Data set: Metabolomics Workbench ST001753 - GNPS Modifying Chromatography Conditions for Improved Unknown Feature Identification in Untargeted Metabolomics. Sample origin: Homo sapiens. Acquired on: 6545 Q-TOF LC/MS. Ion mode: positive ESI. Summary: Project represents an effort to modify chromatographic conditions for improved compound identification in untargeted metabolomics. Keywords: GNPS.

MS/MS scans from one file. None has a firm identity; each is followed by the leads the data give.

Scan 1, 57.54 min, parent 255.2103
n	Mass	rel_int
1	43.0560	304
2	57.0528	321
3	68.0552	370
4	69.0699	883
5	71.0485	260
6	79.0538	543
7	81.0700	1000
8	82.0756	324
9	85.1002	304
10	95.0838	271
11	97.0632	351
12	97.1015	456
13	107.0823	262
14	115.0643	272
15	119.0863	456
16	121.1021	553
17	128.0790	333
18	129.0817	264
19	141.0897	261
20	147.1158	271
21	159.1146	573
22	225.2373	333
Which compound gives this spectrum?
Low-mass fragments fit 121.1021 C9H13+, 119.0863 C9H11+, 97.1015 C7H13+, 85.1002 C6H13+, 81.0700 C6H9+, 79.0538 C6H7+, 69.0699 C5H9+. No formula scored well. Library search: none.

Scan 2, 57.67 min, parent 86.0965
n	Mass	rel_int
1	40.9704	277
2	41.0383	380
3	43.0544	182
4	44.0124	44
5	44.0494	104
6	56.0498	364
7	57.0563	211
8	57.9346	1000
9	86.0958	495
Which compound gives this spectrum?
Likely formula C5H11N ([M+H]+, ion C5H12N+).

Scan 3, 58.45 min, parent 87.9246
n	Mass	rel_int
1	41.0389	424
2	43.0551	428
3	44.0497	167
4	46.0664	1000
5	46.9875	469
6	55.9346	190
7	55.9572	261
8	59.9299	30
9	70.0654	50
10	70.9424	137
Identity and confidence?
No formula scored well. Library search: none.

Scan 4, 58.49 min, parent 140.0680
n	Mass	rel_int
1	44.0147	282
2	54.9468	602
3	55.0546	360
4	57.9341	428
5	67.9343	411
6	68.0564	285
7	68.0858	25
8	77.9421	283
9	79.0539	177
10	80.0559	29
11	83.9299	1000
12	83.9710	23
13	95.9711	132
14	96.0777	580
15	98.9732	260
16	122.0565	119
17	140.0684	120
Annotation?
Neutral losses: H2O to 122.0565, CO2 to 96.0777. Low-mass fragments fit 55.0546 C4H7+. No formula scored well. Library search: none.

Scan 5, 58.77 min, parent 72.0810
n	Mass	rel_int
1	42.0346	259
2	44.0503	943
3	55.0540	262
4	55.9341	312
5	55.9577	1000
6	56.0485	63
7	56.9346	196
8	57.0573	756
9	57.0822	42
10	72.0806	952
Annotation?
Best ion formula, uncertain: C4H10N+.
Fragment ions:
42.0346 C2H4N+
44.0503 C2H6N+
55.0540 C4H7+
56.0485 C3H6N+
72.0806 precursor

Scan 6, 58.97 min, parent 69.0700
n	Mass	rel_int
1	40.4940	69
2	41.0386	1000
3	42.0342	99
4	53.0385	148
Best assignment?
Best ion formula, uncertain: C5H9+.
Ranked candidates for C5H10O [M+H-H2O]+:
2-methyl-3-buten-2-ol, C=CC(C)(C)O (0.21)
PRENOL, CC(C)=CCO (0.04)
none of these (0.75)
Fragment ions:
41.0386 C3H5+
53.0385 C4H5+

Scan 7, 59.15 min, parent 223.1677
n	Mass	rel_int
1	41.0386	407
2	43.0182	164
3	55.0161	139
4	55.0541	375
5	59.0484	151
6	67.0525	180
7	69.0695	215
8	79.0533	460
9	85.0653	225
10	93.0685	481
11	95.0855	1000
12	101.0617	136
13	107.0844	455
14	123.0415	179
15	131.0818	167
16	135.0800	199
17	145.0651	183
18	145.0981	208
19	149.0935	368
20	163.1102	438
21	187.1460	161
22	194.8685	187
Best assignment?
Best ion formula, uncertain: C14H23O2+. This spectrum alone may not be enough to confirm it.
Fragment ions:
41.0386 C3H5+
43.0182 C2H3O+
55.0541 C4H7+
59.0484 C3H7O+
69.0695 C5H9+
79.0533 C6H7+
85.0653 C5H9O+
93.0685 C7H9+
95.0855 C7H11+
107.0844 C8H11+
135.0800 C9H11O+

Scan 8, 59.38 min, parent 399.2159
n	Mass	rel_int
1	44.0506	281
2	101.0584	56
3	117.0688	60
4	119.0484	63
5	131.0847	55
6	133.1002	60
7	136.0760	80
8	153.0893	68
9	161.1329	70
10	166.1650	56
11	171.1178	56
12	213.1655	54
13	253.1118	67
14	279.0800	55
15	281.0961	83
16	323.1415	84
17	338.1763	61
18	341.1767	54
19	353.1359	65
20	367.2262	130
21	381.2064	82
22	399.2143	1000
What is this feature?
Neutral losses: H2O to 381.2064. Low-mass fragments fit 171.1178 C13H15+, 161.1329 C12H17+, 136.0760 C8H10NO+, 44.0506 C2H6N+. Often a marker: 136.0760 (tyrosine immonium); isomers are possible. No formula scored well. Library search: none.

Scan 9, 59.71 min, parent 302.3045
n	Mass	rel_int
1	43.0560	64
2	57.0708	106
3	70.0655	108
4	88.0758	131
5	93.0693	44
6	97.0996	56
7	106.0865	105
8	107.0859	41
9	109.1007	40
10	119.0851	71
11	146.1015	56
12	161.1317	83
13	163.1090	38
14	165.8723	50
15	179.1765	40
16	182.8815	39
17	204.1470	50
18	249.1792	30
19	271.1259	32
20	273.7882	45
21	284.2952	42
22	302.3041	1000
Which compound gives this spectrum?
Ion formula C18H40NO2+; adduct and structure open.

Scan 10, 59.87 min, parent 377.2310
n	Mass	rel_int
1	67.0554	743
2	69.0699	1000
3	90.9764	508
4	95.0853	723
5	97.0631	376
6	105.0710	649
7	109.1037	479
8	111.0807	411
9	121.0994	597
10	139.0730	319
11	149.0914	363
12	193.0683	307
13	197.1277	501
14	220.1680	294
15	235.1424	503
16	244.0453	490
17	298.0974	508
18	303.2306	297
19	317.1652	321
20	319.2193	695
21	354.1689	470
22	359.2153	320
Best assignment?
Best ion formula, uncertain: C22H33O5+. Much of the strong signal is not assigned to this ion.

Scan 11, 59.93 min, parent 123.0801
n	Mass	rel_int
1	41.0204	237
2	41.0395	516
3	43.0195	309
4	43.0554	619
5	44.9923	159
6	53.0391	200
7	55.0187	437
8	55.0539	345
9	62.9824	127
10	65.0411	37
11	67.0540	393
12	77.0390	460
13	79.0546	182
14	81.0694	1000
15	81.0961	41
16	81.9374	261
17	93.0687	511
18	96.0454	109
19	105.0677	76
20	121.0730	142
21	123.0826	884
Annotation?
Neutral losses: CH2O to 93.0687, C2H2O to 81.0694, C2H6O to 77.0390. Low-mass fragments fit 81.0694 C6H9+, 79.0546 C6H7+, 77.0390 C6H5+, 67.0540 C5H7+, 55.0539 C4H7+, 55.0187 C3H3O+, 53.0391 C4H5+, 41.0395 C3H5+. No formula scored well. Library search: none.

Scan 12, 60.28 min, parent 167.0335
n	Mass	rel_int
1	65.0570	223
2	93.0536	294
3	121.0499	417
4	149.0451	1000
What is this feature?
Likely siloxane background ion.

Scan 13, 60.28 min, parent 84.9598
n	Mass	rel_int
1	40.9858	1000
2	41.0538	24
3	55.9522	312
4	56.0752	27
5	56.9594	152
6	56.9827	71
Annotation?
Likely inorganic or metal-containing ion.

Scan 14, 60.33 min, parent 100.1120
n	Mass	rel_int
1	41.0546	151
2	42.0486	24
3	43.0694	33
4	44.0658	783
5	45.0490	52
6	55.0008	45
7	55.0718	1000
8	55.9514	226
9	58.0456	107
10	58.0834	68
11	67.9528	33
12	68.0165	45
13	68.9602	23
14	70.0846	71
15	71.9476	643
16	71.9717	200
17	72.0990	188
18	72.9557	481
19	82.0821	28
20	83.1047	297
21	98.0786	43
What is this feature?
Ion formula C6H14N+; adduct and structure open. Much of the strong signal is not assigned to this ion.

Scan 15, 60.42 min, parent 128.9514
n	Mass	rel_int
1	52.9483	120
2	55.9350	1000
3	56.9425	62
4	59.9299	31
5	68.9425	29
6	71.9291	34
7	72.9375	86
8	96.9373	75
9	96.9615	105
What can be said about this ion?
Likely inorganic or metal-containing ion.
